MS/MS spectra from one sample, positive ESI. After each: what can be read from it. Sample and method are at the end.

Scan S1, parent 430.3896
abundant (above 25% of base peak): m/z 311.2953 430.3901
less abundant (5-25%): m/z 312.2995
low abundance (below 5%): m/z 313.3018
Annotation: [M]+ of C25H52NO4; a weak lead is bis(2-hydroxyethyl)-methyl-(2-octadecanoyloxyethyl)azanium, CCCCCCCCCCCCCCCCCC(=O)OCC[N+](C)(CCO)CCO or something close to it. Confidence 0.62. Elutes at 317 s.
Peak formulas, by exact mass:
430.3901 = precursor
311.2953 = C20H39O2+
Possible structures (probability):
bis(2-hydroxyethyl)-methyl-(2-octadecanoyloxyethyl)azanium, CCCCCCCCCCCCCCCCCC(=O)OCC[N+](C)(CCO)CCO as [M]+ (62%)
2-(2-prop-2-enoxyethoxy)ethyl octadecanoate, C=CCOCCOCCOC(=O)CCCCCCCCCCCCCCCCC as [M+NH4]+ (4%)
2-[2-[2-(methylamino)ethoxy]ethoxy]ethyl octadecanoate, CCCCCCCCCCCCCCCCCC(=O)OCCOCCOCCNC as [M+H]+ (3%)
something else (31%)

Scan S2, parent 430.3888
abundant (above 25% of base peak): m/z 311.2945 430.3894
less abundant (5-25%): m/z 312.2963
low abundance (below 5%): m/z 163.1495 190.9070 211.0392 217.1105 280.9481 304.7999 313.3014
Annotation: [M]+ of C25H52NO4; a weak lead is bis(2-hydroxyethyl)-methyl-(2-octadecanoyloxyethyl)azanium, CCCCCCCCCCCCCCCCCC(=O)OCC[N+](C)(CCO)CCO or something close to it. Confidence 0.59. Elutes at 318 s.
Peak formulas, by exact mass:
430.3894 = precursor
311.2945 = C20H39O2+
Possible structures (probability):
bis(2-hydroxyethyl)-methyl-(2-octadecanoyloxyethyl)azanium, CCCCCCCCCCCCCCCCCC(=O)OCC[N+](C)(CCO)CCO as [M]+ (59%)
2-(2-prop-2-enoxyethoxy)ethyl octadecanoate, C=CCOCCOCCOC(=O)CCCCCCCCCCCCCCCCC as [M+NH4]+ (4%)
2-[2-[2-(methylamino)ethoxy]ethoxy]ethyl octadecanoate, CCCCCCCCCCCCCCCCCC(=O)OCCOCCOCCNC as [M+H]+ (3%)
something else (34%)

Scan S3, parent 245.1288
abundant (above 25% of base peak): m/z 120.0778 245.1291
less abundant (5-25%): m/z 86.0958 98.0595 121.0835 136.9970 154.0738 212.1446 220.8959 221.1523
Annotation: Ion C14H17N2O2+, likely [M+H]+ of C14H16N2O2; structure open. Elutes at 309 s.

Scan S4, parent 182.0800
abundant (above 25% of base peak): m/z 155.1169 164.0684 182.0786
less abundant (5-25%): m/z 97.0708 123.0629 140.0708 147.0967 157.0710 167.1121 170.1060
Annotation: Ion formula probably C9H12NO3+. This scan alone may not settle the call. Elutes at 332 s.

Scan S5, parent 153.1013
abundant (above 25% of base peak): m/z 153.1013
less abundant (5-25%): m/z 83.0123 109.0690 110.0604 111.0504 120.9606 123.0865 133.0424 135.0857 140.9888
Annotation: Composition C8H13N2O+; not identified further. This scan alone may not settle the call. Elutes at 353 s.

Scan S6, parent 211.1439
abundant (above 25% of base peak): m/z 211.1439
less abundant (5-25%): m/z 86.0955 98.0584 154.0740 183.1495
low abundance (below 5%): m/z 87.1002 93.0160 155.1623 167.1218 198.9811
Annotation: Ion C11H19N2O2+, likely [M+H]+ of C11H18N2O2; structure open. Likely class: Carboxylic acids and derivatives. Confidence 0.75. Elutes at 327 s.
Peak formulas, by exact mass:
211.1439 = precursor
183.1495 = C10H19N2O+
98.0584 = C5H8NO+
86.0955 = C5H12N+
Possible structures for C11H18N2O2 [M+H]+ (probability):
Cyclo(proline-leucine), CC(C)CC1NC(=O)C2CCCN2C1=O (34%)
CCCCC1NC(=O)C2CCCN2C1=O (8%)
something else (58%)

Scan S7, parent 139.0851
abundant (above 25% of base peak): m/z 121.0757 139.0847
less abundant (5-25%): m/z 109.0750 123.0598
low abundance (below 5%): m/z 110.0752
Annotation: Ion C7H11N2O+, likely [M+H]+ of C7H10N2O; structure open. This scan alone may not settle the call. Confidence 0.82. Elutes at 333 s.
Peak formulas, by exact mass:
139.0847 = precursor
121.0757 = C7H9N2+
109.0750 = C6H9N2+

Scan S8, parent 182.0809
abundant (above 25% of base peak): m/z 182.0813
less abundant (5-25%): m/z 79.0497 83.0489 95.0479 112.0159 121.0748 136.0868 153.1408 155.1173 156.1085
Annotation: Ion formula probably C9H12NO3+. Elutes at 323 s.

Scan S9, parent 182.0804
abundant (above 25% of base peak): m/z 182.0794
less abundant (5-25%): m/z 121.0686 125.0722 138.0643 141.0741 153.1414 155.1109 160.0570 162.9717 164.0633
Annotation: Composition C9H12NO3+; not identified further. This scan alone may not settle the call. Elutes at 327 s.

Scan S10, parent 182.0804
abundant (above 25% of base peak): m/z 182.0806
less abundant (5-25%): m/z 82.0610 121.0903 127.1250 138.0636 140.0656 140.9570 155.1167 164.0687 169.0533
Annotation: Ion formula probably C9H12NO3+. This scan alone may not settle the call. Elutes at 329 s.

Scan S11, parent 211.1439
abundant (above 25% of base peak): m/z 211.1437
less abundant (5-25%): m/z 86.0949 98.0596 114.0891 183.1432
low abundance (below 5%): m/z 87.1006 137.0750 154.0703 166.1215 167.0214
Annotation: [M+H]+ of C11H18N2O2; a weak lead is Cyclo(proline-leucine), CC(C)CC1NC(=O)C2CCCN2C1=O or something close to it. Elutes at 323 s.

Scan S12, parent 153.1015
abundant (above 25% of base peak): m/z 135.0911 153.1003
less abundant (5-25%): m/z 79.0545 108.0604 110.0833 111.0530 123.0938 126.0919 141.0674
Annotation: Ion C8H13N2O+, likely [M+H]+ of C8H12N2O; structure open. Confidence 0.77. Elutes at 311 s.
Peak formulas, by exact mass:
153.1003 = precursor
135.0911 = C8H11N2+
126.0919 = C7H12NO+
111.0530 = C5H7N2O+
79.0545 = C6H7+
Possible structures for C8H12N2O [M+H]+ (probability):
CC(=O)C1=CN2CCCC2N1 (20%)
3-hydroxyquinuclidine-3-carbonitrile, N#CC1(O)CN2CCC1CC2 (5%)
something else (75%)

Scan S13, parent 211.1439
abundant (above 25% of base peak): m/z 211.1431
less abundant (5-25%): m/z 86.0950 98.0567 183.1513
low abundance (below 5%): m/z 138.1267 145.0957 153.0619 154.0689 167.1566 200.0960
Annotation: [M+H]+ of C11H18N2O2; a weak lead is Cyclo(proline-leucine), CC(C)CC1NC(=O)C2CCCN2C1=O or something close to it. Elutes at 324 s.

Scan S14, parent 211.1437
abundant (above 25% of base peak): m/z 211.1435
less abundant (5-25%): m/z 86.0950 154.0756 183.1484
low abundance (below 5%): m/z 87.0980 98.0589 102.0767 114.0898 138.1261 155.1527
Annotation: Ion formula probably C11H19N2O2+. Elutes at 315 s.

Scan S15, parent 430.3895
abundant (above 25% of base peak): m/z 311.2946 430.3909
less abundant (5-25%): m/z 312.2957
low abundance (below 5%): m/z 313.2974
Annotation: [M]+ of C25H52NO4; a weak lead is bis(2-hydroxyethyl)-methyl-(2-octadecanoyloxyethyl)azanium, CCCCCCCCCCCCCCCCCC(=O)OCC[N+](C)(CCO)CCO or something close to it. Confidence 0.62. Elutes at 316 s.
Peak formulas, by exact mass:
430.3909 = precursor
311.2946 = C20H39O2+
Possible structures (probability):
bis(2-hydroxyethyl)-methyl-(2-octadecanoyloxyethyl)azanium, CCCCCCCCCCCCCCCCCC(=O)OCC[N+](C)(CCO)CCO as [M]+ (62%)
2-(2-prop-2-enoxyethoxy)ethyl octadecanoate, C=CCOCCOCCOC(=O)CCCCCCCCCCCCCCCCC as [M+NH4]+ (4%)
2-[2-[2-(methylamino)ethoxy]ethoxy]ethyl octadecanoate, CCCCCCCCCCCCCCCCCC(=O)OCCOCCOCCNC as [M+H]+ (3%)
something else (31%)

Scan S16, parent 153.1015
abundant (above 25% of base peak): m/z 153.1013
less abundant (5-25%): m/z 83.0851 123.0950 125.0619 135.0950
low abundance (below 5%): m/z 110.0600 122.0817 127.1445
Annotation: Composition C8H13N2O+; not identified further. This scan alone may not settle the call. Elutes at 310 s.

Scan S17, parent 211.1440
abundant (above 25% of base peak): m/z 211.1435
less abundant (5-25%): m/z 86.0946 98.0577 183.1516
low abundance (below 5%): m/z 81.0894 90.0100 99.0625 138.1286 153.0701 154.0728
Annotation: [M+H]+ of C11H18N2O2; a weak lead is Cyclo(proline-leucine), CC(C)CC1NC(=O)C2CCCN2C1=O or something close to it. Elutes at 328 s.

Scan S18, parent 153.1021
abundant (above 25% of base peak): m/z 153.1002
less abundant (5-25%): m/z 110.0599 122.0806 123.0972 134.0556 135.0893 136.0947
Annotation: Ion C8H13N2O+, likely [M+H]+ of C8H12N2O; structure open. Elutes at 343 s.

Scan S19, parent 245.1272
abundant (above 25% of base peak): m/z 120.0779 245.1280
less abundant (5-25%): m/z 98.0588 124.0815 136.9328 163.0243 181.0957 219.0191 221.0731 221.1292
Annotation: Composition C14H17N2O2+; not identified further. This scan alone may not settle the call. Elutes at 309 s.

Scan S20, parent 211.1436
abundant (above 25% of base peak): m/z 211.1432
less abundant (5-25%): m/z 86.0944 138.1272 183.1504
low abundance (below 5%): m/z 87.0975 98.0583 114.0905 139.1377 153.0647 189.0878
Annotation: [M+H]+ of C11H18N2O2; a weak lead is Cyclo(proline-leucine), CC(C)CC1NC(=O)C2CCCN2C1=O or something close to it. Likely class: Carboxylic acids and derivatives. Confidence 0.52. Elutes at 319 s.
Peak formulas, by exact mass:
211.1432 = precursor
153.0647 = C7H9N2O2+
138.1272 = C9H16N+
114.0905 = C6H12NO+
98.0583 = C5H8NO+
86.0944 = C5H12N+
Possible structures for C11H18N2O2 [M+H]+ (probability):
Cyclo(proline-leucine), CC(C)CC1NC(=O)C2CCCN2C1=O (52%)
CCCCC1NC(=O)C2CCCN2C1=O (8%)
something else (40%)

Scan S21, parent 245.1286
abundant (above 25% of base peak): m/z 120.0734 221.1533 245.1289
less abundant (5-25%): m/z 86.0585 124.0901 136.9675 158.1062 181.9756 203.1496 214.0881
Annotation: Composition C14H17N2O2+; not identified further. This scan alone may not settle the call. Elutes at 341 s.

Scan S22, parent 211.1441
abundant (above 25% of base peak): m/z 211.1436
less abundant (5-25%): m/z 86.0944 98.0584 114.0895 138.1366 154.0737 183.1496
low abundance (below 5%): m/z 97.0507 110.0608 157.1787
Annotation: [M+H]+ of C11H18N2O2; a weak lead is Cyclo(proline-leucine), CC(C)CC1NC(=O)C2CCCN2C1=O or something close to it. Likely class: Carboxylic acids and derivatives. Confidence 0.65. Elutes at 341 s.
Peak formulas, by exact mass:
211.1436 = precursor
183.1496 = C10H19N2O+
114.0895 = C6H12NO+
110.0608 = C6H8NO+
98.0584 = C5H8NO+
86.0944 = C5H12N+
Possible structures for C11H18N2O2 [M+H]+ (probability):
Cyclo(proline-leucine), CC(C)CC1NC(=O)C2CCCN2C1=O (43%)
CCCCC1NC(=O)C2CCCN2C1=O (3%)
something else (54%)

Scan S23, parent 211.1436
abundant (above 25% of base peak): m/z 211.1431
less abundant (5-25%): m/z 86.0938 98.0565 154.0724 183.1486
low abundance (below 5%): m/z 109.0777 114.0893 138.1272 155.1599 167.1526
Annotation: Composition C11H19N2O2+; not identified further. Elutes at 337 s.

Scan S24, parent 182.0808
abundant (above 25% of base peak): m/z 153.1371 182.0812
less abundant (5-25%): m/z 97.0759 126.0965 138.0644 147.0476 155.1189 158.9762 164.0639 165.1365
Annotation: Ion formula probably C9H12NO3+. This scan alone may not settle the call. Elutes at 322 s.

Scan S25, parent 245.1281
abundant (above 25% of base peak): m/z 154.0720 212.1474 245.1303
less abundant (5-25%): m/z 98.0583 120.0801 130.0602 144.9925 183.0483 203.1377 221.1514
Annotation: Low-mass fragments fit 120.0801 C8H10N+. No confident formula. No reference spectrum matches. Elutes at 339 s.

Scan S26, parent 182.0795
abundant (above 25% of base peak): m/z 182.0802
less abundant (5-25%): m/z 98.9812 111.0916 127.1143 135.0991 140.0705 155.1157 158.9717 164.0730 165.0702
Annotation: Ion formula probably C9H12NO3+. This scan alone may not settle the call. Elutes at 328 s.

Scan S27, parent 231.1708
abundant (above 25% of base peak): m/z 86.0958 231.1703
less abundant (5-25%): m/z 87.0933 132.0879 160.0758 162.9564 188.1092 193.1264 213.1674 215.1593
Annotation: Ion C11H23N2O3+, likely [M+H]+ of C11H22N2O3; structure open. Likely class: Carboxylic acids and derivatives. Confidence 0.87. Elutes at 316 s.
Peak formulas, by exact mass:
231.1703 = precursor
86.0958 = C5H12N+

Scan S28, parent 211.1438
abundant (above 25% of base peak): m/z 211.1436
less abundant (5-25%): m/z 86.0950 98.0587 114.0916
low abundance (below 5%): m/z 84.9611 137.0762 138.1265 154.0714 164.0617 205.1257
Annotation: Ion C11H19N2O2+, likely [M+H]+ of C11H18N2O2; structure open. Likely class: Carboxylic acids and derivatives. Confidence 0.71. Elutes at 335 s.
Peak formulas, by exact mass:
211.1436 = precursor
138.1265 = C9H16N+
114.0916 = C6H12NO+
98.0587 = C5H8NO+
86.0950 = C5H12N+
Possible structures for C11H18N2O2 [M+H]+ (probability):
Cyclo(proline-leucine), CC(C)CC1NC(=O)C2CCCN2C1=O (34%)
CCCCC1NC(=O)C2CCCN2C1=O (8%)
something else (58%)

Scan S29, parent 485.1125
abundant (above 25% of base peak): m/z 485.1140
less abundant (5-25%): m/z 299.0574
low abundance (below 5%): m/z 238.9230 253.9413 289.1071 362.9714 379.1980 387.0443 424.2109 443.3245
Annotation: Composition C23H21F3N2NaO3S+; not identified further. This ion alone may not settle the call. Elutes at 355 s.

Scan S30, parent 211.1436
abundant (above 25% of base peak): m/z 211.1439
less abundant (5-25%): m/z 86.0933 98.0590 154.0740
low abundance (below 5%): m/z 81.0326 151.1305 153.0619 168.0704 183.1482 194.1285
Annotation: [M+H]+ of C11H18N2O2; a weak lead is Cyclo(proline-leucine), CC(C)CC1NC(=O)C2CCCN2C1=O or something close to it. Elutes at 356 s.

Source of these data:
Species named by the depositors: Escherichia coli
MS platform: maXis 4G
Preparation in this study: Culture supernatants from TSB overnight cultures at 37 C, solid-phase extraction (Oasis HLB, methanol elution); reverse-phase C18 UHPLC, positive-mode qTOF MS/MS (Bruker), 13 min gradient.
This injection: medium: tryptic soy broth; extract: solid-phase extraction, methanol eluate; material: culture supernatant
Title: AMG Bloom Attack
Accession: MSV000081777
